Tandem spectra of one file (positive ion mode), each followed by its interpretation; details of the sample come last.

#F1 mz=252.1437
m (5-25%): [57.0706 [C4H9+], 59.0494 [C3H7O+], 71.0859 [C5H11+], 73.0286 [C3H5O2+], 89.0596 [C4H9O2+], 95.0856 [C7H11+], 132.1021, 157.1008, 228.9135, 229.9284]
s (25-60%): [81.0700 [C6H9+], 87.0440 [C4H7O2+]]
vs (above 60% of base peak): [104.1071, 252.1435 [C10H22NO6+ precursor]]
Identity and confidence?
Ion formula probably C10H22NO6+. This scan alone may not settle the call. Retention 9 s.

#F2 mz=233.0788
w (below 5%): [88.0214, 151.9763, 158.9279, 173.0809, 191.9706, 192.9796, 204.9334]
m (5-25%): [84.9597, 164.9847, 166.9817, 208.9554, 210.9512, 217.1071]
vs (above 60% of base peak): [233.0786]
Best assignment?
Ion formula C11H14NaO4+; adduct and structure open. This ion alone may not settle the call. Retention 10 s.

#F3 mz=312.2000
m (5-25%): [57.0705 [C4H9+], 81.0702 [C6H9+], 90.9765, 97.0650 [C6H9O+], 192.9109, 198.9888, 220.9060, 239.1476 [C10H23O6+ (loss of C3H7NO)], 244.0945, 266.9113]
s (25-60%): [133.0862 [C6H13O3+], 248.9006]
vs (above 60% of base peak): [73.0287 [C3H5O2+], 89.0599 [C4H9O2+]]
Best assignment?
Likely formula C13H26O7 ([M+NH4]+, ion C13H30NO7+). Retention 10 s.
Chance of each structure for C13H26O7 [M+NH4]+: O=CCCOCCOCCOCCOCCOCCO (in silico), p=0.17; OCCOCCOCCOCCOCCOCC1CO1, p=0.06; something else, p=0.77

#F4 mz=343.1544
w (below 5%): [177.1122]
m (5-25%): [87.0442 [C4H7O2+], 89.0599, 106.0371, 133.0861, 164.0790, 327.2026]
vs (above 60% of base peak): [105.0337 [C7H5O+], 163.0756 [C10H11O2+]]
What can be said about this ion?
Tentatively Di(propylene glycol) dibenzoate, CC(COCC(C)OC(=O)c1ccccc1)OC(=O)c1ccccc1 (C20H22O5, [M+H]+). Retention 13 s.
Chance of each structure for C20H22O5 [M+H]+: Di(propylene glycol) dibenzoate, CC(COCC(C)OC(=O)c1ccccc1)OC(=O)c1ccccc1, p=0.60; 2-(2-benzoyloxypropoxy)propyl benzoate, CC(COC(=O)c1ccccc1)OCC(C)OC(=O)c1ccccc1, p=0.11; 3-(3-benzoyloxypropoxy)propyl benzoate, O=C(OCCCOCCCOC(=O)c1ccccc1)c1ccccc1, p=0.10; 2-(1-benzoyloxypropan-2-yloxy)propyl benzoate, CC(COC(=O)c1ccccc1)OC(C)COC(=O)c1ccccc1, p=0.09; something else, p=0.10

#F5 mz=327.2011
w (below 5%): [90.0633, 98.9845, 107.0705, 239.1489, 258.9641, 286.9565, 311.1685, 327.2006 [C14H31O8+ precursor]]
m (5-25%): [73.0288 [C3H5O2+], 87.0444 [C4H7O2+], 177.1122 [C8H17O4+], 283.1748 [C12H27O7+ (loss of C2H4O)]]
s (25-60%): [133.0862 [C6H13O3+]]
vs (above 60% of base peak): [89.0599 [C4H9O2+]]
Identity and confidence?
Tentatively heptaethylene glycol, OCCOCCOCCOCCOCCOCCOCCO (C14H30O8, [M+H]+). Likely class: Organooxygen compounds. Retention 14 s.
Chance of each structure for C14H30O8 [M+H]+: heptaethylene glycol, OCCOCCOCCOCCOCCOCCOCCO, p=0.59; something else, p=0.41

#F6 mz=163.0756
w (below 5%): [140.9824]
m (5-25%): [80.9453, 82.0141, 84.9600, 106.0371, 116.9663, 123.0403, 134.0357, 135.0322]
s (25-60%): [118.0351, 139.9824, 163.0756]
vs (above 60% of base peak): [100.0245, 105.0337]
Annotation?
Ion formula probably C10H11O2+. Possibly formed in the source. Much of the strong signal is not assigned to this ion. Retention 14 s.

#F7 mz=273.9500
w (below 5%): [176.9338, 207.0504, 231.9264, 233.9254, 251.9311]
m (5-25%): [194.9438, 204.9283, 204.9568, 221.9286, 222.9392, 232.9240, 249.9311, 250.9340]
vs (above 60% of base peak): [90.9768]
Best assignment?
Reads as inorganic or metal-containing ion. Retention 14 s.

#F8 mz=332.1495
w (below 5%): [166.9630, 218.9850]
m (5-25%): [105.0336 [C7H5O+], 150.0634]
vs (above 60% of base peak): [149.0600 [C9H9O2+]]
What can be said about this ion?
Tentatively Diethylene glycol dibenzoate, O=C(OCCOCCOC(=O)c1ccccc1)c1ccccc1 (C18H18O5, [M+NH4]+). Retention 14 s.
Chance of each structure for C18H18O5 [M+NH4]+: Diethylene glycol dibenzoate, O=C(OCCOCCOC(=O)c1ccccc1)c1ccccc1, p=0.70; something else, p=0.30

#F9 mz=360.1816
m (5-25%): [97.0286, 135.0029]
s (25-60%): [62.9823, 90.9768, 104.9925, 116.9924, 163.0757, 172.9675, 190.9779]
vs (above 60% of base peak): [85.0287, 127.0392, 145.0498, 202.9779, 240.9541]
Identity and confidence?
Ion formula C20H26NO5+; adduct and structure open. This scan alone may not settle the call. Much of the strong signal is not assigned to this ion. Retention 15 s.

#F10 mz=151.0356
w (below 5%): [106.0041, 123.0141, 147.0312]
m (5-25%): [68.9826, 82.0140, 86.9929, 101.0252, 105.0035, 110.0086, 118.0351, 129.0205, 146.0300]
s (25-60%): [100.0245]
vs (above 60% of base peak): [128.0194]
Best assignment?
Reads as magnesium adduct ion (MgC5H7N2O2+). Retention 15 s.

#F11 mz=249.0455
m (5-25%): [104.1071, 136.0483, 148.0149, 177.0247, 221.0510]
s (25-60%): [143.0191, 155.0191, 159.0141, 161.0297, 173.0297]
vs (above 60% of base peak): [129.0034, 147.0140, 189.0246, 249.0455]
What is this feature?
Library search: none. Tentative formulas, best first: C6H9N4O7+, score 0.09. Precursor loses CO to 221.0510, C2H4O2 to 189.0246. Retention 16 s.

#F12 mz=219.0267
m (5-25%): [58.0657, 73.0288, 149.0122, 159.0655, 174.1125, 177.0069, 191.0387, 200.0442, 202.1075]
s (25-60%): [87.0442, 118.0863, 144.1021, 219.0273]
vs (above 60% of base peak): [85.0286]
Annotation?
Ion formula probably C6H12KO6+. Retention 17 s.

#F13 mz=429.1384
w (below 5%): [85.0285 [C4H5O2+], 116.0706, 143.0190 [C2H7O7+], 173.0301 [C3H9O8+], 200.0439, 219.0181]
m (5-25%): [114.0664, 203.0384, 205.0480 [C9H10NaO4+], 211.9283, 249.0466 [C5H13O11+], 263.0612 [C6H15O11+], 267.0838 [C11H16NaO6+]]
vs (above 60% of base peak): [429.1374 [C17H26NaO11+ precursor]]
Which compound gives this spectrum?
[M+Na]+ of C17H26O11; a weak lead is COc1cc(C(O)C(O)CO)cc(OC)c1OC1OC(CO)C(O)C(O)C1O or something close to it. This scan alone may not settle the call. Retention 19 s.
Chance of each structure for C17H26O11 [M+Na]+: COc1cc(C(O)C(O)CO)cc(OC)c1OC1OC(CO)C(O)C(O)C1O, p=0.56; something else, p=0.44

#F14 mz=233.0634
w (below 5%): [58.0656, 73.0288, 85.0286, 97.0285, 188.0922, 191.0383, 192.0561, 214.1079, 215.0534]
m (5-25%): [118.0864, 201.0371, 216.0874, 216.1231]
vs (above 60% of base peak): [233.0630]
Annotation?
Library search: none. No formula scored well. Precursor loses H2O to 215.0534, CH4O to 201.0371. By mass alone: 73.0288 C3H5O2+, 58.0656 C3H8N+. Retention 19 s.

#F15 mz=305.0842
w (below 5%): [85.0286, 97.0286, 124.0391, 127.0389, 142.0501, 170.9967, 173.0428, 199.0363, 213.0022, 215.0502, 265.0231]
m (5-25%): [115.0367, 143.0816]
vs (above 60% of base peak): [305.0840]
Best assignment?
Reads as metal adduct ion. Retention 19 s.

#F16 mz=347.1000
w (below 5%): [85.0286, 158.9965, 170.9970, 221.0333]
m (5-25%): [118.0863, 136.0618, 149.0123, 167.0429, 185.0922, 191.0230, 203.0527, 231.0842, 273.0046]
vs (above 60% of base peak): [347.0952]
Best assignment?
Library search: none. No formula scored well. By mass alone: 118.0863 C5H12NO2+, 85.0286 C4H5O2+. Retention 19 s.

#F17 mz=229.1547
w (below 5%): [71.0688, 73.0288, 85.0286 [C4H5O2+], 97.0286, 147.0311, 149.0124, 156.0363, 172.9524, 209.0607]
m (5-25%): [114.0663, 142.0864 [C7H12NO2+ (loss of C4H9NO)]]
s (25-60%): [132.0657 [C5H10NO3+ (loss of C6H11N)], 229.1552 [C11H21N2O3+ precursor]]
vs (above 60% of base peak): [70.0655 [C4H8N+]]
What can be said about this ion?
Ion formula probably C11H21N2O3+. Likely class: Carboxylic acids and derivatives. Retention 19 s.

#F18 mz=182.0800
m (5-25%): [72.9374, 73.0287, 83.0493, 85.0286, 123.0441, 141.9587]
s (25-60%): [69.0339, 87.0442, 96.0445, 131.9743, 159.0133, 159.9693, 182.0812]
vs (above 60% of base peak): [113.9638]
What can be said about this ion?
Likely formula C9H11NO3 ([M+H]+, ion C9H12NO3+). Much of the strong signal is not assigned to this ion. Retention 19 s.

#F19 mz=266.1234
m (5-25%): [73.0288 [C3H5O2+], 98.0602 [C5H8NO+], 98.9754, 116.0708 [C5H10NO2+], 158.9965, 170.9965, 182.0815 [C9H12NO3+ (loss of CH8O4)], 189.0071, 200.0444, 230.1025 [C10H16NO5+ (loss of 2 H2O)], 249.1182, 266.1236 [C10H20NO7+ precursor]]
s (25-60%): [122.0713]
vs (above 60% of base peak): [248.1130 [C10H18NO6+ (loss of H2O)]]
Annotation?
Ion formula probably C10H20NO7+. Retention 20 s.
Chance of each structure for C10H19NO7 [M+H]+: 1-[(3-carboxypropyl)amino]-1-deoxy-fructofuranose, O=C(O)CCCNCC1(O)OC(CO)C(O)C1O, p=0.21; O=C(O)CCCNC1C(O)OC(CO)C(O)C1O, p=0.05; something else, p=0.74

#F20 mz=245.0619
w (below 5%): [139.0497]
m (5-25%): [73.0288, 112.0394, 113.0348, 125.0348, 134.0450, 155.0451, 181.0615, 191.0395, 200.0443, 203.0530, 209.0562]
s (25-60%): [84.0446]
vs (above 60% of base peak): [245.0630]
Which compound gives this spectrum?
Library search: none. No formula scored well. By mass alone: 73.0288 C3H5O2+. Retention 21 s.

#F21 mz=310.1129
m (5-25%): [60.0450 [C2H6NO+], 151.0393 [C8H7O3+], 154.0501 [C7H8NO3+]]
s (25-60%): [73.0288 [C3H5O2+], 85.0286 [C4H5O2+], 89.0600 [C4H9O2+], 112.0395 [C5H6NO2+], 179.0341 [C9H7O4+], 191.0228 [C9H5NO4+•], 196.0608 [C9H10NO4+], 197.0447 [C9H9O5+]]
vs (above 60% of base peak): [121.0286 [C7H5O2+], 167.0340 [C8H7O4+], 274.0921 [C11H16NO7+ (loss of 2 H2O)]]
What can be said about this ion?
Tentatively N-acetylneuraminate, CC(=O)NC1C(O)CC(O)(C(=O)O)OC1C(O)C(O)CO (C11H19NO9, [M+H]+). Retention 21 s.
Chance of each structure for C11H19NO9 [M+H]+: N-acetylneuraminate, CC(=O)NC1C(O)CC(O)(C(=O)O)OC1C(O)C(O)CO, p=0.65; Aceneuramic acid, CC(=O)NC(C(O)CC(=O)C(=O)O)C(O)C(O)C(O)CO, p=0.06; something else, p=0.29

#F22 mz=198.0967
m (5-25%): [69.0339 [C4H5O+], 74.0967 [C4H12N+], 97.0285 [C5H5O2+], 111.0553, 152.0708, 154.0500, 162.0550, 166.0500, 181.0489]
s (25-60%): [127.0391 [C6H7O3+ (loss of H9NO3)], 145.0497 [C6H9O4+ (loss of 2 H2O + NH3)], 180.0656, 181.0977]
vs (above 60% of base peak): [85.0286 [C4H5O2+]]
Best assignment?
Ion formula probably C6H16NO6+. Retention 21 s.

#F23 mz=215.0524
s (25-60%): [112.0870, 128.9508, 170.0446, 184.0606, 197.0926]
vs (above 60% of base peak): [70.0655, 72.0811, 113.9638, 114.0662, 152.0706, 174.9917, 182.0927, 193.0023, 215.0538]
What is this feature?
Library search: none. No formula scored well. Retention 22 s.

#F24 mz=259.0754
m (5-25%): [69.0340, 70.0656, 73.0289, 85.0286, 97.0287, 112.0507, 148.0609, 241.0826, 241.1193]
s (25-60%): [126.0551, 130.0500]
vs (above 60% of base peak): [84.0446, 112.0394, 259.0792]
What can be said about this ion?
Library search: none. Tentative formulas, best first: C10H15N2O4S+, score 0.15. By mass alone: 130.0500 C5H8NO3+, 112.0394 C5H6NO2+, 85.0286 C4H5O2+, 84.0446 C4H6NO+, 73.0289 C3H5O2+, 70.0656 C4H8N+, 69.0340 C4H5O+. Commonly read as 84.0446 (glutamate or glutamine fragment), though other structures fit. Retention 22 s.

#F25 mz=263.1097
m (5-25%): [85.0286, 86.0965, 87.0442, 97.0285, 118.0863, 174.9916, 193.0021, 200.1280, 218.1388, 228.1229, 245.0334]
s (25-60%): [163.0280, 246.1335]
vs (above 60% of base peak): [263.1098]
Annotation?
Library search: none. No formula scored well. By mass alone: 118.0863 C5H12NO2+, 87.0442 C4H7O2+, 86.0965 C5H12N+, 85.0286 C4H5O2+. Commonly read as 86.0965 (leucine or isoleucine immonium), though other structures fit. Retention 22 s.

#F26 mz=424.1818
w (below 5%): [137.0600, 155.0706 [C8H11O3+], 159.0441 [C10H7O2+]]
m (5-25%): [85.0287 [C4H5O2+], 121.0649 [C8H9O+], 149.0599 [C9H9O2+], 168.0739, 178.0584, 210.0849, 228.0952]
vs (above 60% of base peak): [167.0704 [C9H11O3+], 177.0548 [C10H9O3+], 209.0811 [C11H13O4+], 227.0917 [C11H15O5+]]
Annotation?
[M+NH4]+ of C17H26O11; a weak lead is COc1cc(C(O)C(CO)OC2OC(CO)C(O)C(O)C2O)cc(OC)c1O or something close to it. Retention 23 s.
Chance of each structure for C17H26O11 [M+NH4]+: COc1cc(C(O)C(O)CO)cc(OC)c1OC1OC(CO)C(O)C(O)C1O, p=0.15; COc1cc(C(O)C(CO)OC2OC(CO)C(O)C(O)C2O)cc(OC)c1O, p=0.13; COc1cc(C(OC2OC(CO)C(O)C(O)C2O)C(O)CO)cc(OC)c1O, p=0.12; COc1cc(C(O)C(O)COC2OC(CO)C(O)C(O)C2O)cc(OC)c1O, p=0.03; something else, p=0.57

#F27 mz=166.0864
m (5-25%): [87.0443 [C4H7O2+ (loss of C5H5N)], 95.0493 [C6H7O+ (loss of C3H5NO)], 102.9704, 103.0389, 120.0808 [C8H10N+ (loss of CH2O2)], 120.9810, 121.0649 [C8H9O+ (loss of CH3NO)], 123.0442 [C7H7O2+ (loss of C2H5N)], 143.9968, 147.0551]
s (25-60%): [105.0336 [C7H5O+ (loss of C2H7NO)], 148.0759 [C9H10NO+ (loss of H2O)]]
vs (above 60% of base peak): [84.9599, 166.0861 [C9H12NO2+ precursor]]
Annotation?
Ion formula C9H12NO2+; adduct and structure open. Retention 24 s.

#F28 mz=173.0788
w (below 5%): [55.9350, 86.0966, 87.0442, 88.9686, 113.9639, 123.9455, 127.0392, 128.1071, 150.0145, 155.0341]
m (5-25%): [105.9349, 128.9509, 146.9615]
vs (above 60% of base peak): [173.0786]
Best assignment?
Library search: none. No formula scored well. Retention 24 s.

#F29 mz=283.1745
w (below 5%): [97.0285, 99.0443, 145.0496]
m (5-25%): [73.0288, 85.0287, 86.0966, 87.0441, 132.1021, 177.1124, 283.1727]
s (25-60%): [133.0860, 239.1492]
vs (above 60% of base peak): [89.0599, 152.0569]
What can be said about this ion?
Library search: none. No formula scored well. By mass alone: 89.0599 C4H9O2+, 87.0441 C4H7O2+, 86.0966 C5H12N+, 85.0287 C4H5O2+, 73.0288 C3H5O2+. Commonly read as 89.0599 (polyethylene glycol unit), 86.0966 (leucine or isoleucine immonium), though other structures fit. Retention 24 s.

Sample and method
Organism: Homo sapiens
Acquired on: Q Exactive
Study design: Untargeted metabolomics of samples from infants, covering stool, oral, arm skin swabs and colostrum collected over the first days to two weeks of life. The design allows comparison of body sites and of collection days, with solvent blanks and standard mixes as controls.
This injection: method: C18 reverse phase, positive ESI, Q Exactive; extract: ethanol-water (9:1); material: feces; time: day 2
Accession: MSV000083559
